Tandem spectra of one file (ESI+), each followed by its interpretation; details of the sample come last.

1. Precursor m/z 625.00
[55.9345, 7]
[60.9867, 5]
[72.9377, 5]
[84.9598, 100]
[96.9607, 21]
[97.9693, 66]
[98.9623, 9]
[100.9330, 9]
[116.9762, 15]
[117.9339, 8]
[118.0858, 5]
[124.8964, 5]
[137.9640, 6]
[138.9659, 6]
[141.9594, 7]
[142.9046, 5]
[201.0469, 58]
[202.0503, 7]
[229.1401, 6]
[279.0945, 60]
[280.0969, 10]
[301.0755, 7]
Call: Likely inorganic or metal-containing ion. Confidence 0.80. Elutes at 10 s.

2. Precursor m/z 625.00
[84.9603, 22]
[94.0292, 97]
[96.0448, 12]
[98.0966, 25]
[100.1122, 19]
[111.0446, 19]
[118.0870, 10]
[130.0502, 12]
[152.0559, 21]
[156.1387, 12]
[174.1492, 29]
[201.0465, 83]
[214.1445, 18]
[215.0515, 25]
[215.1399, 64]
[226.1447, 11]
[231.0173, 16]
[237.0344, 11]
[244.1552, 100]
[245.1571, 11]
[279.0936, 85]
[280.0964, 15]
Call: Likely inorganic or metal-containing ion. A better scan would help confirm this. Confidence 0.78. Elutes at 44 s.

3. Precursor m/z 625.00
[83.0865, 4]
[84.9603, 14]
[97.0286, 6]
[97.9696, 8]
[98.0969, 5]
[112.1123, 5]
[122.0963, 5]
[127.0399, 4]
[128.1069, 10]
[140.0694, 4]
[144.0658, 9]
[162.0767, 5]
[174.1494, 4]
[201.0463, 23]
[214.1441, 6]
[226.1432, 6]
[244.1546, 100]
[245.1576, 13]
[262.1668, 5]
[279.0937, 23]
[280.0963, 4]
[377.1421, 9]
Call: Likely inorganic or metal-containing ion. A better scan would help confirm this. Confidence 0.78. Elutes at 112 s.

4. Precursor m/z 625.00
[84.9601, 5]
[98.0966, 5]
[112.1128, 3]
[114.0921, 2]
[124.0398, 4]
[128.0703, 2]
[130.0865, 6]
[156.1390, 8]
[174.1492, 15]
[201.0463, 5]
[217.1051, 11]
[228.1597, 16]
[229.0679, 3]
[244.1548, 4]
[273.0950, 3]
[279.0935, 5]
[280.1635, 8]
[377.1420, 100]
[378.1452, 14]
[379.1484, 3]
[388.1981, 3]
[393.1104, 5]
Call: Likely inorganic or metal-containing ion. A better scan would help confirm this. Confidence 0.78. Elutes at 149 s.

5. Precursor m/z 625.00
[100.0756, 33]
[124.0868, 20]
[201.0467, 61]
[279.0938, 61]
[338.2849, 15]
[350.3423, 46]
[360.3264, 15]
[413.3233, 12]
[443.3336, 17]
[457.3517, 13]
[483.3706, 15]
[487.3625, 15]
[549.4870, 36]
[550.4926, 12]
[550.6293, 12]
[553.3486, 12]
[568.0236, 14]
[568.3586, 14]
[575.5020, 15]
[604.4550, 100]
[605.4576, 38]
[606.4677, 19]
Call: Likely siloxane background ion. A better scan would help confirm this. Confidence 0.93. Elutes at 764 s.

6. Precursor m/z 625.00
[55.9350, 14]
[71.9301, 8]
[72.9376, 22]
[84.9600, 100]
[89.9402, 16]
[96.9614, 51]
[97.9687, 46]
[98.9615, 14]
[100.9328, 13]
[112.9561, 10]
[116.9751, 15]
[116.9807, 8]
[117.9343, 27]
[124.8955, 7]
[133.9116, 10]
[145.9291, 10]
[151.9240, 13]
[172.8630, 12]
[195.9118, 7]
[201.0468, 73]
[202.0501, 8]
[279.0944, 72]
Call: Likely inorganic or metal-containing ion. Confidence 0.80. Elutes at 1039 s.

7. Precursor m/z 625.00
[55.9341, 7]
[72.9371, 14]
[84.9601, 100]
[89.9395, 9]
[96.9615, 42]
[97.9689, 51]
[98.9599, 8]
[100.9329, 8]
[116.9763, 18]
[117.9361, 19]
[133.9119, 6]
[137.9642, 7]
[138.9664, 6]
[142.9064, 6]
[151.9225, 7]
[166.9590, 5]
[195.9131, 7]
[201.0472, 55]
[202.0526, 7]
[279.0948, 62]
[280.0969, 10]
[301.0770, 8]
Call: Likely inorganic or metal-containing ion. Confidence 0.80. Elutes at 1073 s.

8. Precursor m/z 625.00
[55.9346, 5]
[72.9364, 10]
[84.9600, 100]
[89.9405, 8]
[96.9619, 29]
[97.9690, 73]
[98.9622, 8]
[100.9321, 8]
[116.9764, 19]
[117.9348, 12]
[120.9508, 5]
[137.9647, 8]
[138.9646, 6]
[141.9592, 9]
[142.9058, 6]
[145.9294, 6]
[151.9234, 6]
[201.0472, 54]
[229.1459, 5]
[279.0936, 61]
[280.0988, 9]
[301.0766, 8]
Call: Likely inorganic or metal-containing ion. Confidence 0.80. Elutes at 1107 s.

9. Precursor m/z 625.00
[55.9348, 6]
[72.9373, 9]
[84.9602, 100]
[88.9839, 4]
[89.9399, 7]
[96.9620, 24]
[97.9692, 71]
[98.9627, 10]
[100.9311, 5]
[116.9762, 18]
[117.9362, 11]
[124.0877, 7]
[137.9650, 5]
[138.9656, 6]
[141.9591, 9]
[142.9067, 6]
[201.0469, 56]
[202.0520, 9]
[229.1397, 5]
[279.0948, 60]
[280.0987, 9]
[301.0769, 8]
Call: Likely inorganic or metal-containing ion. Confidence 0.80. Elutes at 1175 s.

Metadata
Source given for the study: cover crops
Preparation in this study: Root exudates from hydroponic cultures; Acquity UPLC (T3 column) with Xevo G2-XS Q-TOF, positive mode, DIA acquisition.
Study design: Root exudates of 19 cover crop species grown hydroponically were profiled by LC-MS/MS in DIA mode. The design compares exudate chemistry across crop species, with three replicates per species plus QC, prep and water blanks.
Sample: setting: hydroponic; material: root exudate; method: UPLC T3 column, positive mode, Q-TOF DIA
Title: CoverCrop RootExudates LCMS/MS DIA
